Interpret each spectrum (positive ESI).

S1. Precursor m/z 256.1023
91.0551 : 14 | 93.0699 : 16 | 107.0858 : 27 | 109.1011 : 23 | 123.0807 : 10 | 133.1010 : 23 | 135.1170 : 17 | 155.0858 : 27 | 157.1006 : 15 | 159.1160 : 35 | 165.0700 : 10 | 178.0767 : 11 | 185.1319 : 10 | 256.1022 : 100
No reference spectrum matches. No formula scored well. Low-mass fragments fit 135.1170 C10H15+, 107.0858 C8H11+, 91.0551 C7H7+. Possible markers: 91.0551 (benzyl or tropylium).

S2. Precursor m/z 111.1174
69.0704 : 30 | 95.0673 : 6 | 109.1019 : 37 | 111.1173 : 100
The ion is C8H15+.

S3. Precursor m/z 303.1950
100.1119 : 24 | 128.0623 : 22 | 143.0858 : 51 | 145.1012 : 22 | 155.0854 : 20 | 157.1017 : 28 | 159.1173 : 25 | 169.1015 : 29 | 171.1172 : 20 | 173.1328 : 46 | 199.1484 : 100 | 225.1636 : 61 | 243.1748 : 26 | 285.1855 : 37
Likely formula C19H26O3 ([M+H]+, ion C19H27O3+). (p = 0.86).
Assigned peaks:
128.0623 = C10H8+•
143.0858 = C11H11+
145.1012 = C11H13+
155.0854 = C12H11+
157.1017 = C12H13+
159.1173 = C12H15+
169.1015 = C13H13+
171.1172 = C13H15+
173.1328 = C13H17+
199.1484 = C15H19+
225.1636 = C17H21+ (loss of C2H6O3)
243.1748 = C17H23O+ (loss of C2H4O2)
285.1855 = C19H25O2+ (loss of H2O)
Candidates, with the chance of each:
CC1C=C2C=CC(C)C(C=CC3CC(O)CC(=O)O3)C2CC1 as [M+H]+ (in silico) (0.11)
Monacolin J, CC1C=C2C=CC(C)C(CCC3CC(O)CC(=O)O3)C2C(O)C1 as [M+H-H2O]+ (0.04)
other (0.85)

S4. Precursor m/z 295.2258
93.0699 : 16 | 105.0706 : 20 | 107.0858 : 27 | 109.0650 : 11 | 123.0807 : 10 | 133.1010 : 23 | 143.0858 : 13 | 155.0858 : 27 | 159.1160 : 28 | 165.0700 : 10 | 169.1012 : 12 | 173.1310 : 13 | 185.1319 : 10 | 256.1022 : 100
Ion formula probably C18H31O3+. The call may need more than this one scan.

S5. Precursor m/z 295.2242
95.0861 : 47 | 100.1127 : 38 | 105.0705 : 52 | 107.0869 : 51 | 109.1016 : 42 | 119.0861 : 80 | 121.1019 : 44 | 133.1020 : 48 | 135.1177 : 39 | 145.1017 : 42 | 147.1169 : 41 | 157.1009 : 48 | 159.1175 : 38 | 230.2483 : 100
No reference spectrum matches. No formula scored well. Low-mass fragments fit 100.1127 C6H14N+, 95.0861 C7H11+.

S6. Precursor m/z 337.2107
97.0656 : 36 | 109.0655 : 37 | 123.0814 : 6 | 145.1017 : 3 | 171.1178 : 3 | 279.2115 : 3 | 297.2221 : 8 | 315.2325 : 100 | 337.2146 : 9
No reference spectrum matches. No formula scored well. Low-mass fragments fit 123.0814 C8H11O+, 109.0655 C7H9O+, 97.0656 C6H9O+.

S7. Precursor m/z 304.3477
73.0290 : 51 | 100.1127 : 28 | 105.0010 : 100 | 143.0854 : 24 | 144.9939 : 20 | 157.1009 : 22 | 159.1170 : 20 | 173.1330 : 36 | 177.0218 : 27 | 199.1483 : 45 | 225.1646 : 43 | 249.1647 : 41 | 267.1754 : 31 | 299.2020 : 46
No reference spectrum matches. No formula scored well. Low-mass fragments fit 100.1127 C6H14N+, 73.0290 C3H5O2+.

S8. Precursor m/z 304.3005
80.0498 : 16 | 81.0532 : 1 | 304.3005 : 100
Cetylpyridinium, CCCCCCCCCCCCCCCC[n+]1ccccc1 or a close isomer (C21H38N, [M]+). (p = 0.91).
Assigned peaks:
80.0498 = C5H6N+
304.3005 = C21H38N+ precursor
Candidates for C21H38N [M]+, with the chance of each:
Cetylpyridinium, CCCCCCCCCCCCCCCC[n+]1ccccc1 (0.91)
other (0.09)

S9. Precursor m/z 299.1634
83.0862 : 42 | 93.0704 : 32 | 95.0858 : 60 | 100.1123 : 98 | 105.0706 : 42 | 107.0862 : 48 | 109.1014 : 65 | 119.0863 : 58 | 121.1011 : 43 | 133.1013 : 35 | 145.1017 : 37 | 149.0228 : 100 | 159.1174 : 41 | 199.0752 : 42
Ion formula probably C17H24NaO3+. (p = 0.59).
Assigned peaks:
83.0862 = C6H11+
93.0704 = C7H9+
95.0858 = C7H11+
105.0706 = C8H9+
107.0862 = C8H11+
109.1014 = C8H13+
119.0863 = C9H11+
121.1011 = C9H13+
133.1013 = C10H13+
145.1017 = C11H13+
159.1174 = C12H15+

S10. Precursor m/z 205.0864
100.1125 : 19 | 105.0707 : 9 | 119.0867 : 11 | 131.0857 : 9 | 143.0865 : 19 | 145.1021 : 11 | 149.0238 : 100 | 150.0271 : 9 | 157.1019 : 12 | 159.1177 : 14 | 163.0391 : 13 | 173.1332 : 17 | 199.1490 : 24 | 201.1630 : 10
Ion formula probably C12H13O3+. (p = 0.86).
Assigned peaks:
105.0707 = C8H9+
119.0867 = C9H11+ (loss of C3H2O3)
131.0857 = C10H11+ (loss of C2H2O3)
143.0865 = C11H11+ (loss of CH2O3)
149.0238 = C8H5O3+ (loss of C4H8)
163.0391 = C9H7O3+ (loss of C3H6)

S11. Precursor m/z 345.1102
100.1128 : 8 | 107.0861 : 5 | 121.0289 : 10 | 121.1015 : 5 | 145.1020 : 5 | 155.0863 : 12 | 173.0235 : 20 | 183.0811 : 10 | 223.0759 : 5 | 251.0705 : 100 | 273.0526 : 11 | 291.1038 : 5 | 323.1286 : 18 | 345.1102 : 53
[M+Na]+ of C20H18O4; best candidate, uncertain: Pyranocoumarin, COC1(C)CC(c2ccccc2)c2c(c3ccccc3oc2=O)O1. (p = 0.58).
Assigned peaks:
107.0861 = C8H11+
121.0289 = C7H5O2+
121.1015 = C9H13+
145.1020 = C11H13+
155.0863 = C12H11+
183.0811 = C13H11O+
223.0759 = C15H11O2+
251.0705 = C16H11O3+ (loss of C4H7NaO)
273.0526 = C16H10NaO3+ (loss of C4H8O)
291.1038 = C19H15O3+ (loss of CH3NaO)
345.1102 = C20H18NaO4+ precursor
Candidates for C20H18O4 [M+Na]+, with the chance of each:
Pyranocoumarin, COC1(C)CC(c2ccccc2)c2c(c3ccccc3oc2=O)O1 (0.58)
other (0.42)

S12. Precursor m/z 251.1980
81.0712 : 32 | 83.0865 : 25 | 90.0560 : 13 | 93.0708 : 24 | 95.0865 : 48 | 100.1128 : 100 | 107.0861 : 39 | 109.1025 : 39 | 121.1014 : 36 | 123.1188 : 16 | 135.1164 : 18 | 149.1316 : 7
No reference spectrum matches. Tentative formulas, best first: C11H27N2O4+ (score 0.14, explains 81%). Low-mass fragments fit 100.1128 C6H14N+, 90.0560 C3H8NO2+, 83.0865 C6H11+.

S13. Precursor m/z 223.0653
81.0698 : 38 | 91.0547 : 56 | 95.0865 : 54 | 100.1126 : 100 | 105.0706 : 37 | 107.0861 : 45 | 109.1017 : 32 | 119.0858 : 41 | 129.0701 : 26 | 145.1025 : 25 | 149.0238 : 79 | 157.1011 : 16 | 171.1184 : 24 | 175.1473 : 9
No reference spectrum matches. No formula scored well. Low-mass fragments fit 129.0701 C10H9+, 119.0858 C9H11+, 107.0861 C8H11+, 105.0706 C8H9+, 95.0865 C7H11+, 91.0547 C7H7+, 81.0698 C6H9+. Possible markers: 91.0547 (benzyl or tropylium).

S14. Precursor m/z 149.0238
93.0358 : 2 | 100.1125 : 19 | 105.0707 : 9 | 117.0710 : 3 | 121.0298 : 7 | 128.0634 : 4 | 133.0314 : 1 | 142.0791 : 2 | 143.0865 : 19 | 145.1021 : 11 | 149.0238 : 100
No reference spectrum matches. No formula scored well. Losses from the precursor: CO to 121.0298.

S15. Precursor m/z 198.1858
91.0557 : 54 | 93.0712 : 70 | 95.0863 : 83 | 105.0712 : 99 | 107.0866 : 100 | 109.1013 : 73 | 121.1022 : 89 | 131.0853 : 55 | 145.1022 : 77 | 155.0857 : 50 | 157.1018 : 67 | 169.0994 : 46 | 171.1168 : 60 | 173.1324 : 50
The ion is C12H24NO+. Some main peaks are unassigned, so the spectrum may be mixed.

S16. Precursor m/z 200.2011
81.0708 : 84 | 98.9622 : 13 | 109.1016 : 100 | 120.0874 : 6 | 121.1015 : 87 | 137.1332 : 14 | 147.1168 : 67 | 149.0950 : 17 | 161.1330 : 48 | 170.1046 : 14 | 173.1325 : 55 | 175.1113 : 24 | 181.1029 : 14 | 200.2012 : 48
The ion is C12H26NO+. Some main peaks are unassigned, so the spectrum may be mixed.

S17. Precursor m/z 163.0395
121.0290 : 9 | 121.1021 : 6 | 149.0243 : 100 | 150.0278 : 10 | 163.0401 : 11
Likely formula C9H6O3 ([M+H]+, ion C9H7O3+). (p = 0.88).
Assigned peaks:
121.0290 = C7H5O2+ (loss of C2H2O)
149.0243 = C8H5O3+ (loss of CH2)
163.0401 = C9H7O3+ precursor

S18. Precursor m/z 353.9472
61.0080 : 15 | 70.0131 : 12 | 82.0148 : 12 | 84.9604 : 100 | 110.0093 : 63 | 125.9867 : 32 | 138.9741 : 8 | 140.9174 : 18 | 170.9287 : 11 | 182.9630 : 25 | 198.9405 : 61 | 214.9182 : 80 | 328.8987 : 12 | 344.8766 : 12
Reads as inorganic or metal-containing ion. (p = 0.80).

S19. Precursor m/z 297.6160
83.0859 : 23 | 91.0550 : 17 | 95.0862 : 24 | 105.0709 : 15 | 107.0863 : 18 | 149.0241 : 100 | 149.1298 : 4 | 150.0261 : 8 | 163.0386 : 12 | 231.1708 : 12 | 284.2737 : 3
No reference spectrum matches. No formula scored well. Low-mass fragments fit 95.0862 C7H11+, 91.0550 C7H7+, 83.0859 C6H11+. Possible markers: 91.0550 (benzyl or tropylium).

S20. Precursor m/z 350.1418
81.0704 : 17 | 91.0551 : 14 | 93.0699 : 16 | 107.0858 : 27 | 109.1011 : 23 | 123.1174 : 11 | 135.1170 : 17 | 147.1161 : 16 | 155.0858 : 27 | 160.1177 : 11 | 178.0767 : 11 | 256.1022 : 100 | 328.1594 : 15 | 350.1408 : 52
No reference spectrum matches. No formula scored well. Low-mass fragments fit 155.0858 C12H11+, 135.1170 C10H15+, 123.1174 C9H15+, 109.1011 C8H13+, 107.0858 C8H11+, 93.0699 C7H9+, 91.0551 C7H7+, 81.0704 C6H9+.

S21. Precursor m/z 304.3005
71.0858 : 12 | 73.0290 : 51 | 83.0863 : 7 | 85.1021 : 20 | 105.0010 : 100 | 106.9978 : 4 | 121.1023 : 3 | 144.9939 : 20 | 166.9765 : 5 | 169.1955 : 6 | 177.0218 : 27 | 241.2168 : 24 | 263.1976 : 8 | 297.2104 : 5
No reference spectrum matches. No formula scored well. Low-mass fragments fit 169.1955 C12H25+, 85.1021 C6H13+, 83.0863 C6H11+, 73.0290 C3H5O2+, 71.0858 C5H11+.

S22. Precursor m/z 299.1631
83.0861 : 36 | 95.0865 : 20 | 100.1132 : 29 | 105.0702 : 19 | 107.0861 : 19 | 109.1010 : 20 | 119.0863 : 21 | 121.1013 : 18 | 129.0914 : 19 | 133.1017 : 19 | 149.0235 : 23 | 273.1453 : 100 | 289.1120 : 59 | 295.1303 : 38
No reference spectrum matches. No formula scored well. Low-mass fragments fit 133.1017 C10H13+, 121.1013 C9H13+, 119.0863 C9H11+, 109.1010 C8H13+, 107.0861 C8H11+, 105.0702 C8H9+, 100.1132 C6H14N+, 95.0865 C7H11+, 83.0861 C6H11+.

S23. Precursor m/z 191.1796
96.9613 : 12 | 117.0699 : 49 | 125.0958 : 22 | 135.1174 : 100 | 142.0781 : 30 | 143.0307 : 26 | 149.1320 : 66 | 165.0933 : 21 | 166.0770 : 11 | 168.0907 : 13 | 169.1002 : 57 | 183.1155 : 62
Ion formula probably C14H23+. Some main peaks are unassigned, so the spectrum may be mixed.

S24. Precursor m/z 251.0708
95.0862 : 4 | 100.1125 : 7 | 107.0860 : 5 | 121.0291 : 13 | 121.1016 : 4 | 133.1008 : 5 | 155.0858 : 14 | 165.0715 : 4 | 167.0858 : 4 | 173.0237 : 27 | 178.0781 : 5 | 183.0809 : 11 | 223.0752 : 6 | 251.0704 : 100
The ion is C16H11O3+.

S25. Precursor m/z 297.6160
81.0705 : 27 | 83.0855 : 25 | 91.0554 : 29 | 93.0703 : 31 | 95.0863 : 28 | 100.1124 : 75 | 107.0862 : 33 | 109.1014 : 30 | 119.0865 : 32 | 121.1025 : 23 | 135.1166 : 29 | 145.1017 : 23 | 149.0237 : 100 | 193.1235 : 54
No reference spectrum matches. No formula scored well. Low-mass fragments fit 95.0863 C7H11+, 93.0703 C7H9+, 91.0554 C7H7+, 83.0855 C6H11+, 81.0705 C6H9+. Possible markers: 91.0554 (benzyl or tropylium).

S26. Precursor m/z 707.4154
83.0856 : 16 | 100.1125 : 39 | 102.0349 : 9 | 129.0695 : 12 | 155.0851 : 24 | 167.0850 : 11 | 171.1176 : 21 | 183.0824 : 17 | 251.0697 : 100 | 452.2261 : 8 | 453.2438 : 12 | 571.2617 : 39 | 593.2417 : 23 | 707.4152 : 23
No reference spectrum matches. No formula scored well. Low-mass fragments fit 171.1176 C13H15+, 129.0695 C10H9+, 102.0349 C7H4N+, 100.1125 C6H14N+, 83.0856 C6H11+.

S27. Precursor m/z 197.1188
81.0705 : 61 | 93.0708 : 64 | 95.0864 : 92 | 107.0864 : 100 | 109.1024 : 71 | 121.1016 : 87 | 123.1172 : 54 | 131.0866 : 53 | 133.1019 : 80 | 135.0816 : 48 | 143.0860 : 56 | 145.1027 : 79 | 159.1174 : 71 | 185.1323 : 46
Ion formula probably C11H17O3+. (p = 0.60).
Assigned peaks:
81.0705 = C6H9+
93.0708 = C7H9+
95.0864 = C7H11+
107.0864 = C8H11+ (loss of C3H6O3)
109.1024 = C8H13+ (loss of C3H4O3)
121.1016 = C9H13+ (loss of C2H4O3)
123.1172 = C9H15+ (loss of C2H2O3)
131.0866 = C10H11+ (loss of CH6O3)
133.1019 = C10H13+ (loss of CH2O2 + H2O)
135.0816 = C9H11O+ (loss of C2H6O2)
143.0860 = C11H11+ (loss of 3 H2O)

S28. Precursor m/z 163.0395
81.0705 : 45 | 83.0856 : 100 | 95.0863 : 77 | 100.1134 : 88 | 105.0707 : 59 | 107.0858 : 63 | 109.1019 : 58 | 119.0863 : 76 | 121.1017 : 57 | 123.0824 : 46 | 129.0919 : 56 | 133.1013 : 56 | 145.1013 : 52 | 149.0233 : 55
Ion formula probably C9H7O3+. The call may need more than this one scan. Some main peaks are unassigned, so the spectrum may be mixed.

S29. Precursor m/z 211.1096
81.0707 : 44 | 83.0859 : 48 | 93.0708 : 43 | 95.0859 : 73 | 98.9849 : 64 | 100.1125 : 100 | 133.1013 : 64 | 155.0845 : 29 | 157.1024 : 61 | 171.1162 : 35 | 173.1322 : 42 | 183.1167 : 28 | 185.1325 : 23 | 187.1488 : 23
Ion formula probably C8H20O4P+. The call may need more than this one scan. Some main peaks are unassigned, so the spectrum may be mixed.
